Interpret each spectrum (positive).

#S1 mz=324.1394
{"Mz": [160.0438, 106.0665, 174.0592, 128.0538, 189.0702, 147.0929, 175.0867, 216.0856, 114.0385, 132.0821, 134.0617, 307.1135, 103.0400, 261.1070, 262.0924, 130.0669, 100.0407, 279.1160], "intensity": [100, 96, 67, 66, 62, 42, 36, 28, 28, 24, 23, 23, 21, 17, 17, 13, 12, 10], "ion": ["C6H10NO2S+", "C7H8N+", "C7H12NO2S+", "C6H10NS+", "C7H13N2O2S+", "C9H11N2+", "C10H11N2O+", "C13H14NS+", "C5H8NS+", "C9H10N+", "C8H8NO+", "C15H19N2O3S+ loss of NH3", "C4H7O3+", "C14H17N2OS+ loss of CH5NO2", "C14H16NO2S+ loss of CH6N2O", "C9H8N+", "C4H6NO2+", "C14H19N2O2S+ loss of CH3NO"]}
Identity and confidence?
Likely CC1(C)SC(CNC(=O)C(N)c2ccccc2)NC1C(=O)O (C15H21N3O3S, [M+H]+). Retention 136 s.
Ranked candidates for C15H21N3O3S [M+H]+: CC1(C)SC(CNC(=O)C(N)c2ccccc2)NC1C(=O)O: 0.77; not listed: 0.23

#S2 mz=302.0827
{"Mz": [125.0240, 131.0648, 185.0813, 151.0416, 98.9795, 109.0650, 207.0692, 123.0444, 132.0696, 95.0513, 97.0278, 153.0537, 159.1163, 139.0421, 105.0714, 237.0305, 173.0602, 105.0338], "intensity": [100, 90, 30, 15, 13, 11, 11, 11, 11, 9, 9, 9, 9, 8, 8, 7, 7, 6], "ion": ["C6H5O3+", "C5H11N2S+", "C9H13O4+", "", "", "C7H9O+", "C8H15O4S+ loss of C3HN3O", "C7H7O2+", "", "C6H7O+", "C5H5O2+", "", "", "C4H11O3S+", "C8H9+", "", "", "C7H5O+"]}
What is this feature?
[M+H]+ of C11H15N3O5S; best candidate, uncertain: CNC(=C[N+](=O)[O-])NCCSCc1ccc(C(=O)O)o1. A better scan would help confirm this. Retention 149 s.
Ranked candidates for C11H15N3O5S [M+H]+: CNC(=C[N+](=O)[O-])NCCSCc1ccc(C(=O)O)o1: 0.62; not listed: 0.38

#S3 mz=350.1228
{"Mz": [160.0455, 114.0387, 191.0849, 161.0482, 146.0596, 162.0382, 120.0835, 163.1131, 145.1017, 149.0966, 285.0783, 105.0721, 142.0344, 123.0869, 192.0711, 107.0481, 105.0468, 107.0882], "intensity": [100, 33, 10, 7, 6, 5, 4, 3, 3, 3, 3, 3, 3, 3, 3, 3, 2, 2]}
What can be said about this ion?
C16H20N3O4S+; most likely C16H19N3O4S as [M+H]+. No structure assigned. Some main peaks are unassigned, so the spectrum may be mixed. Retention 201 s.

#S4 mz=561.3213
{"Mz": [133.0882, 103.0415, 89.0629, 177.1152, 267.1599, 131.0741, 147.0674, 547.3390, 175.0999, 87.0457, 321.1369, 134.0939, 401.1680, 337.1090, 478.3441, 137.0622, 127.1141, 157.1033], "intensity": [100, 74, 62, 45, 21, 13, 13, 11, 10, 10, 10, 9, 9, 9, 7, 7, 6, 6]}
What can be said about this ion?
Small ions: 127.1141 C8H15O+, 87.0457 C4H7O2+. Retention 202 s.

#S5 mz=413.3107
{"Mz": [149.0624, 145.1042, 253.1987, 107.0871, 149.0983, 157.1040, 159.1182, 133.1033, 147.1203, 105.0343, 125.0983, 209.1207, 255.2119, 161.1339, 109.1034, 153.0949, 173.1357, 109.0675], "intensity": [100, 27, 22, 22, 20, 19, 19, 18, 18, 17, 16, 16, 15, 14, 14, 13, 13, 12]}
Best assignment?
Small ions: 125.0983 C8H13O+, 109.1034 C8H13+, 107.0871 C8H11+. Retention 269 s.

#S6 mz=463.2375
{"Mz": [191.1091, 205.1248, 141.0199, 217.1265, 287.2039, 245.1569, 243.0863, 341.1604, 461.2576, 149.0623, 147.1187, 461.2899, 192.1112, 135.1187, 126.0226, 231.1424, 159.1175, 175.1522], "intensity": [100, 64, 58, 45, 38, 20, 20, 20, 17, 15, 15, 14, 14, 11, 11, 11, 11, 10], "ion": ["C12H15O2+", "C13H17O2+", "C6H5O4+", "", "C19H27O2+", "C16H21O2+", "C11H15O6+", "C17H25O7+", "", "", "C11H15+", "", "", "C10H15+", "", "", "C12H15+", ""]}
Which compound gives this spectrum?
Tentative composition C25H35O8+. Retention 329 s.

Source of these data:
Species: Homo sapiens
Acquired on: maXis
Preparation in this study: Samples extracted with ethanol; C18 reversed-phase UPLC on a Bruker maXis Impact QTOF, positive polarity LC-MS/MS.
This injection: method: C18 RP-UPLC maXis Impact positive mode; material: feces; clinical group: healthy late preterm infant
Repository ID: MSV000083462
